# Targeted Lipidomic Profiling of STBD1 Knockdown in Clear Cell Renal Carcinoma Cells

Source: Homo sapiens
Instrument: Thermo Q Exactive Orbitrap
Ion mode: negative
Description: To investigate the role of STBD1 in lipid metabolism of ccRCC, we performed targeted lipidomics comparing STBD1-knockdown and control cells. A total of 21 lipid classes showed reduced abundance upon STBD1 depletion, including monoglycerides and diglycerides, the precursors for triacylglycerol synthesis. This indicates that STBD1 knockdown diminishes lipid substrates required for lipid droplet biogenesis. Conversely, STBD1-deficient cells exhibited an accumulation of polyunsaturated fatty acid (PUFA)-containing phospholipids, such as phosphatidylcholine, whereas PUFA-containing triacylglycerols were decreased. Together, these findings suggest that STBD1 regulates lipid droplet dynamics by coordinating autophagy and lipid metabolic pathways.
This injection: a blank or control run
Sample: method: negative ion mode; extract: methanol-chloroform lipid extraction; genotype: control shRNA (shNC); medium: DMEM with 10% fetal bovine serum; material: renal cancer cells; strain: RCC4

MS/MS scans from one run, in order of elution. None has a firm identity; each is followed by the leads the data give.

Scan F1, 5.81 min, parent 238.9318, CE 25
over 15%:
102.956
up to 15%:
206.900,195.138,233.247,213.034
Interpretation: Reads as inorganic or metal-containing ion. A better scan would help confirm this. Estimated probability 0.78. The spectrum may be mixed.

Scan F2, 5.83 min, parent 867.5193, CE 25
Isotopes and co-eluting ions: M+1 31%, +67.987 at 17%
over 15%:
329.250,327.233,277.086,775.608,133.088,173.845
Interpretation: Composition C50H76O10P-; not identified further. A better scan would help confirm this.

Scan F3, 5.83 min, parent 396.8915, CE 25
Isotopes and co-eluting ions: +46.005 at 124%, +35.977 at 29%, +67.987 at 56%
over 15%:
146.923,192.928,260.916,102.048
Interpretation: Reads as inorganic or metal-containing ion. Estimated probability 0.80.
